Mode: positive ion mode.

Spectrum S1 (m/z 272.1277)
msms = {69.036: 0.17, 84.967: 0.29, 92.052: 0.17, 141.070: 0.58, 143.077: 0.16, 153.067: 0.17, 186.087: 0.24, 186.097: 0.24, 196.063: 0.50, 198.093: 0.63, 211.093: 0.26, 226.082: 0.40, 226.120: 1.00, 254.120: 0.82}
The ion is C16H18NO3+. RT = 1266 s

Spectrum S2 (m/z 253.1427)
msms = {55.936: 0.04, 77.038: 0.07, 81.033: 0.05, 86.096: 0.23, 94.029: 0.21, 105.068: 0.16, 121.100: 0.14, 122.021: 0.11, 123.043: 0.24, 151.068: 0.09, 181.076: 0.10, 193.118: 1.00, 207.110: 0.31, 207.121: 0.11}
Mass differences fit C5H8O4 to 121.100. Small ions: 86.096 C5H12N+. Often a marker: 86.096 (leucine or isoleucine immonium); isomers are possible. RT = 1270 s

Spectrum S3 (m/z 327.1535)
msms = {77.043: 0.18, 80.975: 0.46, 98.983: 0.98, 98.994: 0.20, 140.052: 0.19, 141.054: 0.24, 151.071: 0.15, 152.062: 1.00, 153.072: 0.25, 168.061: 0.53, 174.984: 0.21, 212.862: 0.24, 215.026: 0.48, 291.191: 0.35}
Ion formula probably C18H20N3O3+. The selected precursor is its M+1 isotope peak. RT = 1269 s

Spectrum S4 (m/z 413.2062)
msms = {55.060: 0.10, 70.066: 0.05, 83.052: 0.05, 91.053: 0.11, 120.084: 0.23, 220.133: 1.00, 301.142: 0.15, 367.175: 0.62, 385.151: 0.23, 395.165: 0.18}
Ion formula probably C23H29N2O5+. RT = 1264 s.
Peaks: 70.066 C4H8N+; 91.053 C7H7+; 220.133 C13H18NO2+; 301.142 C18H21O4+
Structure candidates for C23H28N2O5 [M+H]+, most likely first: CCC(C)C(NC(=O)OCc1ccccc1)C(=O)NC(Cc1ccccc1)C(=O)O 0.08; Cc1ccccc1NC(=O)COC(=O)C(C(C)C)N1C(=O)C2C3CCC(C3)C2C1=O 0.04; other 0.88

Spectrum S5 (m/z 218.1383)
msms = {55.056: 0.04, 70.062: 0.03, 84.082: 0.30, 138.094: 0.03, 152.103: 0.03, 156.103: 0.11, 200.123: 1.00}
Ion formula probably C10H20NO4+. This ion alone may not settle the call. Some main peaks are unassigned, so the spectrum may be mixed. RT = 1264 s

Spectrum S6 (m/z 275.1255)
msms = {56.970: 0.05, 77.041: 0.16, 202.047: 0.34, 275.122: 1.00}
Ion formula probably C14H20NaO4+. This ion alone may not settle the call. RT = 1269 s

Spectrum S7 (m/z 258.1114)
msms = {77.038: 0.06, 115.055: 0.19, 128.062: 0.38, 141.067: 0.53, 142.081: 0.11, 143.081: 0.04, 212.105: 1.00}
Small ions: 115.055 C9H7+, 77.038 C6H5+. RT = 1263 s

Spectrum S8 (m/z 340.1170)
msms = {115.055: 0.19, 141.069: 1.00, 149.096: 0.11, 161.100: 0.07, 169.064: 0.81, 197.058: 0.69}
Ion formula probably C19H18NO5+. RT = 1266 s.
Peaks: 115.055 C9H7+; 141.069 C11H9+; 149.096 C10H13O+; 169.064 C12H9O+

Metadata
Source given for the study: vinegar
Acquired on: Agilent 5977B,  TripleTOF5600
Material: commercial vinegar
Study: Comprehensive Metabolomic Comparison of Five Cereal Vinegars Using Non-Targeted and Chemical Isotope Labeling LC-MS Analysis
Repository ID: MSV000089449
